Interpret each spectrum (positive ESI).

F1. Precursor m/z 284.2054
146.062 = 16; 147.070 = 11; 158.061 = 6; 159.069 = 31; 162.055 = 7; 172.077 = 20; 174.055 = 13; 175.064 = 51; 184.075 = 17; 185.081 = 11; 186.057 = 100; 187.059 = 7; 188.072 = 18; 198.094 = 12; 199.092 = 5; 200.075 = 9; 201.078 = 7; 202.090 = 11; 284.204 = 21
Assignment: Reads as calcium adduct ion (CaC15H32O2+). A better scan would help confirm this. It comes off at 4.7 min.

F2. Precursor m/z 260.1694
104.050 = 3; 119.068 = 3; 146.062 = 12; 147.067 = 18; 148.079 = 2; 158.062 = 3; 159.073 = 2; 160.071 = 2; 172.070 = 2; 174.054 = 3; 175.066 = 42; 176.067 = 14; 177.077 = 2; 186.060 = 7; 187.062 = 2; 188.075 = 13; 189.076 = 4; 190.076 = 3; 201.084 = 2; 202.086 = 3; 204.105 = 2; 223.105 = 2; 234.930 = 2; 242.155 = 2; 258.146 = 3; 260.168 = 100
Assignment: Reads as calcium adduct ion (CaC15H26N+). A better scan would help confirm this. It comes off at 4.7 min.

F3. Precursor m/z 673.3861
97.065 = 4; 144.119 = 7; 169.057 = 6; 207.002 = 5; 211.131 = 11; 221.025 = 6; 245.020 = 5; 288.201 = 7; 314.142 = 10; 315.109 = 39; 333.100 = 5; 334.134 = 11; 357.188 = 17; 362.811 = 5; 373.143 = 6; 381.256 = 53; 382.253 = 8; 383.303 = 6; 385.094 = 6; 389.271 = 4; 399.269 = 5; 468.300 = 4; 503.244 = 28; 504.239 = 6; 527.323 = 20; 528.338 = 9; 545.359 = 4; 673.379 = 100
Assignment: Neutral losses: C6H10O4 to 527.323. The ion is C32H58NaO13+. Class: Fatty Acyls. A better scan would help confirm this. It comes off at 4.7 min.

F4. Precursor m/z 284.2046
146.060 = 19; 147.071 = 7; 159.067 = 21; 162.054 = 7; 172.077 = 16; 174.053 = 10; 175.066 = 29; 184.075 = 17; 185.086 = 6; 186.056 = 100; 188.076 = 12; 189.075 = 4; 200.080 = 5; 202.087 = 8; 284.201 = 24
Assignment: Best ion formula, uncertain: C19H26NO+. A better scan would help confirm this. Much of the strong signal is not assigned to this ion. It comes off at 4.7 min.

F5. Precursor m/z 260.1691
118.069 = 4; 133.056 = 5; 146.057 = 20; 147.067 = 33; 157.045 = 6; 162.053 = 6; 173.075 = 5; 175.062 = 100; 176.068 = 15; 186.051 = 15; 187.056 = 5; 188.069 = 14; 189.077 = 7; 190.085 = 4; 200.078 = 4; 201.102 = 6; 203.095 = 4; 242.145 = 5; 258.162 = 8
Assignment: Peaks explained: 190.085 C11H12NO2+, 188.069 C11H10NO2+. Likely formula C16H21NO2 ([M+H]+, ion C16H22NO2+). It comes off at 4.8 min.
Structure candidates for C16H21NO2 [M+H]+, most likely first: 0.24 2-heptyl-3-hydroxy-4(1H)-Quinolone, CCCCCCCc1nc2ccccc2c(O)c1O | 0.76 something else

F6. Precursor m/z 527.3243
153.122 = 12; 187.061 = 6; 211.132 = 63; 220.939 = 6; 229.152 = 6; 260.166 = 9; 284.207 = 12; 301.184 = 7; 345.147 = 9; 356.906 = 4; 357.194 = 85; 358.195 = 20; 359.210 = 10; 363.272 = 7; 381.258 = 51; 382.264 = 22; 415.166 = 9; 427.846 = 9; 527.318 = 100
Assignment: [M+Na]+ of C26H48O9; probably Rha-C10-C10, CCCCCCCC(CC(=O)O)OC(=O)CC(CCCCCCC)OC1OC(C)C(O)C(O)C1O or a near isomer. Class: Fatty Acyls. It comes off at 4.8 min.
Structure candidates for C26H48O9 [M+Na]+, most likely first: 0.78 Rha-C10-C10, CCCCCCCC(CC(=O)O)OC(=O)CC(CCCCCCC)OC1OC(C)C(O)C(O)C1O | 0.22 something else

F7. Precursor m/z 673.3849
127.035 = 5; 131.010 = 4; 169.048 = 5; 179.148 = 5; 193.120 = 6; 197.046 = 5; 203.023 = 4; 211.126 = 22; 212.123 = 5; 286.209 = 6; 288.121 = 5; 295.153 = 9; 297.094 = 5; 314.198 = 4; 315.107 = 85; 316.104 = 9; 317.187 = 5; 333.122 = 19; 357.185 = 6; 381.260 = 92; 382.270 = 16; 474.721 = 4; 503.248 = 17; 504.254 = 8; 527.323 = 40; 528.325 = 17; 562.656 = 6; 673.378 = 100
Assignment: Neutral losses: C6H10O4 to 527.323. [M+Na]+ of C32H58O13; a weak lead is Rha-Rha-C10-C10, CCCCCCCC(CC(=O)O)OC(=O)CC(CCCCCCC)OC1OC(C)C(O)C(O)C1OC1OC(C)C(O)C(O)C1O or something close to it. Class: Fatty Acyls. It comes off at 4.8 min.
Structure candidates for C32H58O13 [M+Na]+, most likely first: 0.65 Rha-Rha-C10-C10, CCCCCCCC(CC(=O)O)OC(=O)CC(CCCCCCC)OC1OC(C)C(O)C(O)C1OC1OC(C)C(O)C(O)C1O | 0.06 CCCCCCCC(CC(=O)O)OC(=O)CC(CCCCCCC)OC1OC(C)C(O)C(OC2OC(C)C(O)C(O)C2O)C1O | 0.05 CCCCCCCC(CC(=O)O)OC(=O)CC(CCCCCCC)OC1(OC2OC(C)C(O)C(O)C2O)COC(C)C(O)C1O | 0.04 CCCCCC(C)C(CC(=O)O)OC(=O)CC(OC1OC(C)C(O)C(O)C1OC1OC(C)C(O)C(O)C1O)C(C)CCCCC | 0.20 something else

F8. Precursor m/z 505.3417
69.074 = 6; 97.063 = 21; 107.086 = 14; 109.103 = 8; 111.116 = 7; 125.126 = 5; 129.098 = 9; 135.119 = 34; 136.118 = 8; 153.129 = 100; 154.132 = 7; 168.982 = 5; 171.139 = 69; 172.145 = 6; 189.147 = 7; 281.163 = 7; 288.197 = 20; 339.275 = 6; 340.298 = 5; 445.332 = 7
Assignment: Peaks explained: 171.139 C10H19O2+, 153.129 C10H17O+, 97.063 C6H9O+. [M+H]+ of C26H48O9; probably Rha-C10-C10, CCCCCCCC(CC(=O)O)OC(=O)CC(CCCCCCC)OC1OC(C)C(O)C(O)C1O or a near isomer. Class: Fatty Acyls. It comes off at 4.8 min.
Structure candidates for C26H48O9 [M+H]+, most likely first: 0.78 Rha-C10-C10, CCCCCCCC(CC(=O)O)OC(=O)CC(CCCCCCC)OC1OC(C)C(O)C(O)C1O | 0.22 something else

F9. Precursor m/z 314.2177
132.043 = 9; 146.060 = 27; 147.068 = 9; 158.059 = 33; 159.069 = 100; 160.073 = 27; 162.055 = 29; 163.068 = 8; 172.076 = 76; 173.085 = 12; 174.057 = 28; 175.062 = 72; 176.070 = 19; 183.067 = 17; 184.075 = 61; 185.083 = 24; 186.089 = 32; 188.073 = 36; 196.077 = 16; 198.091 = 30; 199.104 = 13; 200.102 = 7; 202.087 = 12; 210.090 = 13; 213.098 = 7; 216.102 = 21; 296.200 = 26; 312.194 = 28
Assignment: Reads as calcium adduct ion (CaC17H33NNa+). It comes off at 4.8 min.

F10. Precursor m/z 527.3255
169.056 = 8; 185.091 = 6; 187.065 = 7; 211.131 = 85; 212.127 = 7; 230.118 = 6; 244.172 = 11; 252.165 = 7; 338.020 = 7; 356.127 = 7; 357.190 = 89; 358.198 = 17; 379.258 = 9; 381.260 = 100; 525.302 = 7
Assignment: [M+Na]+ of C26H48O9; probably Rha-C10-C10, CCCCCCCC(CC(=O)O)OC(=O)CC(CCCCCCC)OC1OC(C)C(O)C(O)C1O or a near isomer. Class: Fatty Acyls. A better scan would help confirm this. It comes off at 4.8 min.
Structure candidates for C26H48O9 [M+Na]+, most likely first: 0.76 Rha-C10-C10, CCCCCCCC(CC(=O)O)OC(=O)CC(CCCCCCC)OC1OC(C)C(O)C(O)C1O | 0.24 something else

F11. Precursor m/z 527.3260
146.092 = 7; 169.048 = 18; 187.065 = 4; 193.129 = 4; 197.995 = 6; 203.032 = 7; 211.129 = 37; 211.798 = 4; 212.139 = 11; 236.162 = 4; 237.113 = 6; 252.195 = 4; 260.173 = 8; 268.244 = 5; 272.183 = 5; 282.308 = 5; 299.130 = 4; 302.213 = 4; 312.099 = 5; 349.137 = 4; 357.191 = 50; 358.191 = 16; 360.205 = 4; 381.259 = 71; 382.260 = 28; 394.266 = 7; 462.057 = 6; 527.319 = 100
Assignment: [M+Na]+ of C26H48O9; probably Rha-C10-C10, CCCCCCCC(CC(=O)O)OC(=O)CC(CCCCCCC)OC1OC(C)C(O)C(O)C1O or a near isomer. Class: Fatty Acyls. It comes off at 4.8 min.
Structure candidates for C26H48O9 [M+Na]+, most likely first: 0.78 Rha-C10-C10, CCCCCCCC(CC(=O)O)OC(=O)CC(CCCCCCC)OC1OC(C)C(O)C(O)C1O | 0.22 something else

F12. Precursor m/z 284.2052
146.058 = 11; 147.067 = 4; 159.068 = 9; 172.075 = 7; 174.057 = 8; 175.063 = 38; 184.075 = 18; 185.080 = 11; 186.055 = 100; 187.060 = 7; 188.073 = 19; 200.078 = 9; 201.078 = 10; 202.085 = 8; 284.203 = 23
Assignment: Reads as calcium adduct ion (CaC15H32O2+). A better scan would help confirm this. It comes off at 4.9 min.

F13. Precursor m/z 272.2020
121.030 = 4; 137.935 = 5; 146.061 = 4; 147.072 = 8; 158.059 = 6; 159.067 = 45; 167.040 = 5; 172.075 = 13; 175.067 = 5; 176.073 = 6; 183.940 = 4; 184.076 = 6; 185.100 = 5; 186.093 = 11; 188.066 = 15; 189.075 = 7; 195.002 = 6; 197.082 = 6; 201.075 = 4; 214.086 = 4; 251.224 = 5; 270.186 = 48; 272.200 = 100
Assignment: Fragments: 186.093 C12H12NO+, 172.075 C11H10NO+, 158.059 C10H8NO+. Likely formula C18H25NO ([M+H]+, ion C18H26NO+). It comes off at 4.9 min.

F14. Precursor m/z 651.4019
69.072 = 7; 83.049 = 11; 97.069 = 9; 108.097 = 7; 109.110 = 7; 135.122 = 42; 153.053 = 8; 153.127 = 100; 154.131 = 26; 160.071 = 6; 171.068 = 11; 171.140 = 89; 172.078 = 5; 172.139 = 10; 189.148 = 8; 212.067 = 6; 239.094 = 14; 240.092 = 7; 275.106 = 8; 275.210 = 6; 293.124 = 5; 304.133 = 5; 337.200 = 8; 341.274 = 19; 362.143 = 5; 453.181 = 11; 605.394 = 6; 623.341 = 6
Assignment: Main product ions: 275.106 C19H15O2+, 239.094 C12H15O5+, 189.148 C10H21O3+, 153.127 C10H17O+, 153.053 C8H9O3+, 83.049 C5H7O+. Likely formula C32H58O13 ([M+H]+, ion C32H59O13+). Much of the strong signal is not assigned to this ion. It comes off at 4.9 min.

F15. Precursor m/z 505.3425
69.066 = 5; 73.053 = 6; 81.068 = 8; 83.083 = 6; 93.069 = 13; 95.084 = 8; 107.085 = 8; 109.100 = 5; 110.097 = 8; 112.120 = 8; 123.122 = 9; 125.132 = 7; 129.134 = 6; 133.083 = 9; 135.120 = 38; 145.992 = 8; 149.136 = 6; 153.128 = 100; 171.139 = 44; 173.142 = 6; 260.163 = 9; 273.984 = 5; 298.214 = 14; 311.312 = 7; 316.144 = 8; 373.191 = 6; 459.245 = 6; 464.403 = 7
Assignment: Peaks explained: 171.139 C10H19O2+, 153.128 C10H17O+, 93.069 C7H9+, 81.068 C6H9+. [M+H]+ of C26H48O9; probably Rha-C10-C10, CCCCCCCC(CC(=O)O)OC(=O)CC(CCCCCCC)OC1OC(C)C(O)C(O)C1O or a near isomer. Class: Fatty Acyls. It comes off at 4.9 min.
Structure candidates for C26H48O9 [M+H]+, most likely first: 0.73 Rha-C10-C10, CCCCCCCC(CC(=O)O)OC(=O)CC(CCCCCCC)OC1OC(C)C(O)C(O)C1O | 0.27 something else

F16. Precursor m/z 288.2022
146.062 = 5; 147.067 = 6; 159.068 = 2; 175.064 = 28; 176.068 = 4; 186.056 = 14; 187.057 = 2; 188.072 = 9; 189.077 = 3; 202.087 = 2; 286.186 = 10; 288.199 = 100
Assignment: Reads as calcium adduct ion (CaC17H30N+). It comes off at 4.9 min.

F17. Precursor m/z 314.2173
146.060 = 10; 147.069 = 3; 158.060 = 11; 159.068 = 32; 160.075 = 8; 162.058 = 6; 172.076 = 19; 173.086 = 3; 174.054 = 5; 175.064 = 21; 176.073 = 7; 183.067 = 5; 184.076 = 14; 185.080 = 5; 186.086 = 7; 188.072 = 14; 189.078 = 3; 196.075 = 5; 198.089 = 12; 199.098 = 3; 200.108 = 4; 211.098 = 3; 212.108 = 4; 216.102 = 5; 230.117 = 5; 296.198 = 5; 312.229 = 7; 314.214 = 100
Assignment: Reads as calcium adduct ion (CaC17H33NNa+). It comes off at 4.9 min.

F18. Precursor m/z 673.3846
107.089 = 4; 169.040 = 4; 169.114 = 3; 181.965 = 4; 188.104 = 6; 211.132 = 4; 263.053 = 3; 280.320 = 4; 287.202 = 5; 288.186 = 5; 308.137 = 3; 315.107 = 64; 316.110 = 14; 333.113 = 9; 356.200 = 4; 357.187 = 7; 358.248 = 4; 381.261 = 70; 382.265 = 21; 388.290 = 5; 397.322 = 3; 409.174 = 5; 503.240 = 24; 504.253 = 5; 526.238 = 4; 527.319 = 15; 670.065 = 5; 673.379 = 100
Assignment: Neutral losses: C6H10O4 to 527.319. [M+Na]+ of C32H58O13; a weak lead is Rha-Rha-C10-C10, CCCCCCCC(CC(=O)O)OC(=O)CC(CCCCCCC)OC1OC(C)C(O)C(O)C1OC1OC(C)C(O)C(O)C1O or something close to it. Class: Fatty Acyls. It comes off at 4.9 min.
Structure candidates for C32H58O13 [M+Na]+, most likely first: 0.64 Rha-Rha-C10-C10, CCCCCCCC(CC(=O)O)OC(=O)CC(CCCCCCC)OC1OC(C)C(O)C(O)C1OC1OC(C)C(O)C(O)C1O | 0.06 CCCCCCCC(CC(=O)O)OC(=O)CC(CCCCCCC)OC1OC(C)C(O)C(OC2OC(C)C(O)C(O)C2O)C1O | 0.05 CCCCCCCC(CC(=O)O)OC(=O)CC(CCCCCCC)OC1(OC2OC(C)C(O)C(O)C2O)COC(C)C(O)C1O | 0.04 CCCCCC(C)C(CC(=O)O)OC(=O)CC(OC1OC(C)C(O)C(O)C1OC1OC(C)C(O)C(O)C1O)C(C)CCCCC | 0.21 something else

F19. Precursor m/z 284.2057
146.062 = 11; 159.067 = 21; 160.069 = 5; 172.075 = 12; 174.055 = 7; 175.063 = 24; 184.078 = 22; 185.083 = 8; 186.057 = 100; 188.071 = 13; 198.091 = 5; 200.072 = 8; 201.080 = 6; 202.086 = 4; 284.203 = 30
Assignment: Best ion formula, uncertain: C19H26NO+. Much of the strong signal is not assigned to this ion. It comes off at 4.9 min.

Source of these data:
Sample origin: Pseudomonas aeruginosa
MS platform: microTOF LC
Study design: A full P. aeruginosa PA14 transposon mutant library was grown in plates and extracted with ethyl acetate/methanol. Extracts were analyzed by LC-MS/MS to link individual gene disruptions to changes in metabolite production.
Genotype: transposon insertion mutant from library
Extract: ethyl acetate/methanol
Strain: PA14
Data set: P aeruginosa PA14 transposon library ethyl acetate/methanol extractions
Tags: proteomics
MassIVE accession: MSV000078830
